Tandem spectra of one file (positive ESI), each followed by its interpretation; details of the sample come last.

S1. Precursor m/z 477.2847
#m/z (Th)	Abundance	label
95.0581	0.054
101.9856	0.052
121.1002	0.140	C9H13+
124.0770	0.056
139.0507	0.052
146.0963	0.052
147.0446	0.052	C9H7O2+
148.1200	0.076
175.1118	0.099	C12H15O+
233.0790	0.089	C13H13O4+
245.1115	0.056
266.2166	0.056
277.1417	0.071	C16H21O4+
283.1688	0.261	C19H23O2+
284.1713	0.227
339.2304	1.000	C23H31O2+
340.2323	0.214
475.2640	0.060
Best ion formula, uncertain: C27H41O7+. It comes off at 318 s.

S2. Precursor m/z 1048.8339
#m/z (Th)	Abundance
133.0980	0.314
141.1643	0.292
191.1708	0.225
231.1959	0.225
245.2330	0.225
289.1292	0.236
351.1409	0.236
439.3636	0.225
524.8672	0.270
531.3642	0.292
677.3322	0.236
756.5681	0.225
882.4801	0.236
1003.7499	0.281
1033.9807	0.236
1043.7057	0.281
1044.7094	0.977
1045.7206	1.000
Best ion formula, uncertain: C67H111NNaO6+. This ion alone may not settle the call. It comes off at 497 s.

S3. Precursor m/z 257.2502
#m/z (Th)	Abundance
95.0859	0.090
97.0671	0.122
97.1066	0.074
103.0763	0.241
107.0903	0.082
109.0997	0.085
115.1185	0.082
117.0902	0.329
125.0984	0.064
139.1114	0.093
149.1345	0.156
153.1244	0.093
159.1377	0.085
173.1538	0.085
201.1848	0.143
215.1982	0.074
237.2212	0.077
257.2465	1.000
C16H33O2+; most likely C16H32O2 as [M+H]+. No structure assigned. It comes off at 127 s.

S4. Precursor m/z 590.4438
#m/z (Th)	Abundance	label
102.0672	0.329
117.0905	0.124	C6H13O2+
124.0803	0.618
133.0859	1.000
134.0898	0.124
146.0935	0.535
155.0979	0.520
168.1065	0.221
175.0942	0.104	C8H15O4+
177.1108	0.965
178.1146	0.099
190.1188	0.149
199.1247	0.349
210.1170	0.089
221.1371	0.561
243.1513	0.206
244.1506	0.082	C12H22NO4+
265.1651	0.175	C12H25O6+
Best ion formula, uncertain: C35H60NO6+. This spectrum alone may not be enough to confirm it. It comes off at 438 s.

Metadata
Sample origin: Homo sapiens
Acquired on: maXis
Preparation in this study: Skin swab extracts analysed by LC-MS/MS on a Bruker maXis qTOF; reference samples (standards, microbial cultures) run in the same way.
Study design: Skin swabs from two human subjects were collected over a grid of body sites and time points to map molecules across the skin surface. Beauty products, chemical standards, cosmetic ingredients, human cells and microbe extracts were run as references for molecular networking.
Material: skin swab
Project: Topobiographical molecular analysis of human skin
